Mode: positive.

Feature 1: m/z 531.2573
strong (>30%): 157.1007 [C12H13+]
medium (5-30%): 83.0096 [C2H4NaO2+] 125.0570 [C5H10NaO2+] 142.0776 [C11H10+•] 171.1157 [C13H15+] 249.0878 [C15H14NaO2+]
weak (<5%): 129.0697 [C10H9+]
Annotation: Likely formula C27H40O9 ([M+Na]+, ion C27H40NaO9+). This ion alone may not settle the call. Retention time: 182 s.

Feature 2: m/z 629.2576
strong (>30%): 55.0539 [C4H7+] 83.0486 [C5H7O+] 189.0904 [C12H13O2+]
medium (5-30%): 43.0170 [C2H3O+] 43.0532 [C3H7+] 143.0843 [C11H11+] 161.0942 [C9H14NaO+] 171.0799 [C12H11O+] 173.0958 [C12H13O+] 185.0949 [C13H13O+] 213.0897 [C14H13O2+] 231.1008 [C14H15O3+] 293.1140 [C17H18NaO3+] 341.1344 [C18H22NaO5+]
Annotation: Ion formula probably C31H42NaO12+. A better scan would help confirm this. Retention time: 184 s.

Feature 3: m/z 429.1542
strong (>30%): 43.0173 [C2H3O+] 55.0541 [C4H7+] 83.0488 [C5H7O+] 109.0643 [C7H9O+] 133.0646 [C9H9O+]
medium (5-30%): 137.0589 [C8H9O2+] 147.0421 [C7H8NaO2+] 149.0596 [C9H9O2+] 165.0539 [C9H9O3+] 176.0465 [C10H8O3+•] 177.0539 [C10H9O3+] 189.0925 191.0719 207.0637 [C11H11O4+]
Annotation: Likely formula C21H26O8 ([M+Na]+, ion C21H26NaO8+). A better scan would help confirm this. Retention time: 176 s.

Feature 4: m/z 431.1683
strong (>30%): 431.1676 [precursor]
medium (5-30%): 85.0647 [C5H9O+] 139.0357 [C5H8NaO3+] 293.1381 [C16H21O5+ loss of C5H7NaO3] 307.1174 [C16H19O6+ loss of C5H9NaO2] 315.1199 [C16H20NaO5+ loss of C5H8O3] 329.0998
weak (<5%): 57.0695 [C4H9+] 209.0809 [C11H13O4+] 219.1009 [C13H15O3+] 235.0595 [C12H11O5+ loss of C9H17NaO3] 261.1122 [C15H17O4+ loss of C6H11NaO4] 263.0909 [C14H15O5+ loss of C7H13NaO3] 289.1057 [C16H17O5+ loss of C5H11NaO3]
Annotation: Ion formula probably C21H28NaO8+. This ion alone may not settle the call. Retention time: 176 s.

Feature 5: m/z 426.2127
strong (>30%): 43.0172 [C2H3O+] 43.0542 [C3H7+] 57.0691 [C4H9+] 85.0644 [C5H9O+] 191.0705 [C11H11O3+] 207.0643 [C11H11O4+] 209.0806 [C11H13O4+] 219.1006 [C13H15O3+] 233.1168 [C14H17O3+ loss of C7H15NO5] 235.0592 [C12H11O5+ loss of C9H21NO3] 235.0939 247.0962 [C14H15O4+ loss of C7H17NO4] 261.1112 [C15H17O4+ loss of C6H15NO4]
medium (5-30%): 71.0487 [C4H7O+]
Annotation: Ion formula probably C21H32NO8+. Retention time: 178 s.

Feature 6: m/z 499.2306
strong (>30%): 397.1630 439.2103 499.2307 [precursor]
medium (5-30%): 83.0489 [C5H7O+] 85.0635 93.0687 [C7H9+] 169.0995 195.1169 [C15H15+] 197.1323 [C15H17+] 209.1313 [C16H17+] 211.1466 [C16H19+] 237.1270 [C17H17O+] 255.1389 312.1330 [C17H21NaO4+•]
Annotation: Ion formula probably C26H36NaO8+. Retention time: 179 s.

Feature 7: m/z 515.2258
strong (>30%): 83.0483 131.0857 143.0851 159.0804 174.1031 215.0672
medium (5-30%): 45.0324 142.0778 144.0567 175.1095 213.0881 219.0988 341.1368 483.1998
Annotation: Precursor loses CH4O to 483.1998. Fragments with one fitting formula: 143.0851 C11H11+, 131.0857 C10H11+. Retention time: 177 s.

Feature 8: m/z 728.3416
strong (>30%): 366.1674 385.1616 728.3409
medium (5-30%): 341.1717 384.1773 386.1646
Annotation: Tentative formulas, best first: C35H55NO13P+ (score 0.10, explains 100%). Retention time: 183 s.

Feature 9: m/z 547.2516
strong (>30%): 195.0778 [C12H12NaO+]
medium (5-30%): 111.0050 [C3H4NaO3+] 125.0573 [C5H10NaO2+] 255.0979 [C14H16NaO3+] 297.1459 [C17H22NaO3+] 357.1665 [C19H26NaO5+ loss of C8H14O5]
weak (<5%): 385.1619 [C20H26NaO6+ loss of C7H14O4]
Annotation: Ion formula probably C27H40NaO10+. A better scan would help confirm this. Retention time: 181 s.

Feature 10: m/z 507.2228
strong (>30%): 83.0487 [C5H7O+] 447.2008 [C24H31O8+ loss of C2H4O2]
medium (5-30%): 55.0536 [C4H7+] 143.0854 [C11H11+] 189.0897 [C12H13O2+] 199.0754 [C13H11O2+] 215.1069 [C14H15O2+] 217.0855 [C13H13O3+] 231.1013 [C14H15O3+] 259.0969 [C15H15O4+] 277.1071 [C15H17O5+] 319.1542 [C18H23O5+ loss of C8H12O5] 347.1495 [C19H23O6+ loss of C7H12O4] 359.1482 [C20H23O6+ loss of C6H12O4]
Annotation: Ion formula probably C26H35O10+. Retention time: 184 s.

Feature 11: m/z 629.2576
strong (>30%): 83.0491 [C5H7O+] 469.1852 [C26H29O8+ loss of C5H13NaO4] 569.2365 629.2564 [precursor]
medium (5-30%): 143.0850 [C11H11+] 189.0902 [C12H13O2+] 293.1162 [C19H17O3+] 319.1544 [C18H23O5+] 325.1425 [C20H21O4+] 337.1411 341.1357 369.1310 447.2025 [C24H31O8+ loss of C7H11NaO4] 529.2029
Annotation: Ion formula probably C31H42NaO12+. Retention time: 186 s.

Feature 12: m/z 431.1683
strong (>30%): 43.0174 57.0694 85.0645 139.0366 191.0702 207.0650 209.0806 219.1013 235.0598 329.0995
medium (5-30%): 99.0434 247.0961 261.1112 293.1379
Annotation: Likely calcium adduct ion: CaC14H33NO11+. Retention time: 176 s.

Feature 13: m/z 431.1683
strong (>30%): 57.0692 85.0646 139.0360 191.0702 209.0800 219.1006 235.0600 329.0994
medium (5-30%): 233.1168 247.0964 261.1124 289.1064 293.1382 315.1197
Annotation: Likely calcium adduct ion: CaC14H33NO11+. Retention time: 178 s.

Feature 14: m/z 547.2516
strong (>30%): 195.0778 [C12H12NaO+] 297.1454 [C17H22NaO3+] 357.1666 [C19H26NaO5+ loss of C8H14O5] 445.1836
medium (5-30%): 125.0569 [C5H10NaO2+] 255.0994 [C14H16NaO3+] 385.1622 [C20H26NaO6+ loss of C7H14O4] 547.2493 [precursor]
Annotation: Ion formula probably C27H40NaO10+. A better scan would help confirm this. Retention time: 181 s.

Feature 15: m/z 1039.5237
strong (>30%): 83.0099 [C2H4NaO2+] 125.0571 [C5H10NaO2+] 179.0830 249.0883 [C15H14NaO2+] 341.1716 [C19H26NaO4+]
medium (5-30%): 111.0043 [C3H4NaO3+] 126.0596 157.1003 [C12H13+] 267.0996 281.1512 [C17H22NaO2+] 369.1676
weak (<5%): 239.1058 [C16H15O2+] 429.1883
Annotation: Ion formula probably C54H80NaO18+. Retention time: 181 s.

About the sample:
Sample origin: Thapsia garganica
Preparation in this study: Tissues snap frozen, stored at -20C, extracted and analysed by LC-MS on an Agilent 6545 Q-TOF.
Dataset: Thapsia Chemical Defense
